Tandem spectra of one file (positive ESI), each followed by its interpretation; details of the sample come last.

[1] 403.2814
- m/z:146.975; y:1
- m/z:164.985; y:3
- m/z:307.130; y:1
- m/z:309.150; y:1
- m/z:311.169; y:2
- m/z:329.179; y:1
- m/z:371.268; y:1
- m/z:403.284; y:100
The ion is C23H40NaO4+. Another ion of the same compound would help confirm this. Observed at 16.2 min. Energy setting: 32.

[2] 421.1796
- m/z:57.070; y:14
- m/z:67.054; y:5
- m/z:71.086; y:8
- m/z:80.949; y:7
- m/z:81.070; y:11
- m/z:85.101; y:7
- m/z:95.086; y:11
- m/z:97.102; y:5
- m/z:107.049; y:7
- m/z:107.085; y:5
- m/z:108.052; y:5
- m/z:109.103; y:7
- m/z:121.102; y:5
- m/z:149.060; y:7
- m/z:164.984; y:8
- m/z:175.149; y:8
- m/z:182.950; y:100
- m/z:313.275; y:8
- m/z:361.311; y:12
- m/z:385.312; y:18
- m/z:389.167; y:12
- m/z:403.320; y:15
Low-mass fragments fit 107.049 C7H7O+, 95.086 C7H11+, 81.070 C6H9+, 71.086 C5H11+, 57.070 C4H9+. The spectrum may be mixed. Observed at 16.2 min. Energy setting: 32.

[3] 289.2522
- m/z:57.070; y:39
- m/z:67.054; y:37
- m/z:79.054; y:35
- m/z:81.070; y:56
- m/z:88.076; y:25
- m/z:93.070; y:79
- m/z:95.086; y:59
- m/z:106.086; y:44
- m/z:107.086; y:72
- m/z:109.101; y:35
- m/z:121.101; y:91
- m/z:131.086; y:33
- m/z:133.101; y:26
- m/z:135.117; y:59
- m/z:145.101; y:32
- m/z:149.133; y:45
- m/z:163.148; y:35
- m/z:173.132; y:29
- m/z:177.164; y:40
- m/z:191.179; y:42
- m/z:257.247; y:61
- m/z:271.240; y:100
Low-mass fragments fit 135.117 C10H15+, 121.101 C9H13+, 107.086 C8H11+, 95.086 C7H11+, 93.070 C7H9+. The spectrum may be mixed. Observed at 16.2 min. Energy setting: 32.

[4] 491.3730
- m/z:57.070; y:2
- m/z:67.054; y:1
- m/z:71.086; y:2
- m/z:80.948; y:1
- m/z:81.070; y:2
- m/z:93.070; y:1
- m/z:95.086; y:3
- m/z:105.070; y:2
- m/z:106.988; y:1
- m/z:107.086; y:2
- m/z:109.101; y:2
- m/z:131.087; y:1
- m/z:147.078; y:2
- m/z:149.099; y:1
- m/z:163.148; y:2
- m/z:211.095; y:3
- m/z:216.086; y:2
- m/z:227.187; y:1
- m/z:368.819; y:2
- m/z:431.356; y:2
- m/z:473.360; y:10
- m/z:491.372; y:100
The ion is C30H51O5+. This scan alone may not settle the call. Observed at 16.2 min. Energy setting: 32.

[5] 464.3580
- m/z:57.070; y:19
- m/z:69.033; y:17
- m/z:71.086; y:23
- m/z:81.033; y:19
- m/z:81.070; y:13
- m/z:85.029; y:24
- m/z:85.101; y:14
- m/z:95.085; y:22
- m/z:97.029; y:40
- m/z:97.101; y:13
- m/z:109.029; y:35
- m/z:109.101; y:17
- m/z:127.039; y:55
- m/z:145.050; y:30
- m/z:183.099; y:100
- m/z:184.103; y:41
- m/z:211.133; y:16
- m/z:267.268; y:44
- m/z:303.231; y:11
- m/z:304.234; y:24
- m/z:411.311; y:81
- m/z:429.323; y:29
Likely formula C24H46O7 ([M+NH4]+, ion C24H50NO7+). Estimated probability 0.99. The spectrum may be mixed. Observed at 16.3 min. Energy setting: 32.

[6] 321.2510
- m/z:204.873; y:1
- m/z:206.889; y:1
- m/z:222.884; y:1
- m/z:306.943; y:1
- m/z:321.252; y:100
The ion is C17H34N2NaO2+. Another ion of the same compound would help confirm this. Observed at 16.2 min. Energy setting: 32.

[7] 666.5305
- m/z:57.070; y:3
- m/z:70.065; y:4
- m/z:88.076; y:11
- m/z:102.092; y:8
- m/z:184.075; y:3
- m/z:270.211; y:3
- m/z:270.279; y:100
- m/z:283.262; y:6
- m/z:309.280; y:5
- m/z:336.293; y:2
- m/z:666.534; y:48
Low-mass fragments fit 102.092 C5H12NO+, 88.076 C4H10NO+. Observed at 16.2 min. Energy setting: 32.

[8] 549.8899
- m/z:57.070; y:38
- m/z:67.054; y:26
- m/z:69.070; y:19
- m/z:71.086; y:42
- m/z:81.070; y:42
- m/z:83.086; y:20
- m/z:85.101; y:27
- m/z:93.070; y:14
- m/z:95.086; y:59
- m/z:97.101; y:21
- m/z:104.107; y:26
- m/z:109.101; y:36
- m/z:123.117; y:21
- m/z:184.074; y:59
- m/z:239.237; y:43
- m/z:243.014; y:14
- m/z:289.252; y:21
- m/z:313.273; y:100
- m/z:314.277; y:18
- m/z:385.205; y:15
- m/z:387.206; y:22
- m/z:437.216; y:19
Low-mass fragments fit 109.101 C8H13+, 95.086 C7H11+, 81.070 C6H9+, 71.086 C5H11+, 57.070 C4H9+. Observed at 16.2 min. Energy setting: 32.

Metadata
Species: Homo sapiens
Instrument: Thermo Q Exactive HF-X Orbitrap
Study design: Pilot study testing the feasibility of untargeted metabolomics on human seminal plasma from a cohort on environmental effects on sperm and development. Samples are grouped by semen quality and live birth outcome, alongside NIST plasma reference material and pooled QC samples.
Run type: standard
Material: NIST SRM 1950 blood plasma
Run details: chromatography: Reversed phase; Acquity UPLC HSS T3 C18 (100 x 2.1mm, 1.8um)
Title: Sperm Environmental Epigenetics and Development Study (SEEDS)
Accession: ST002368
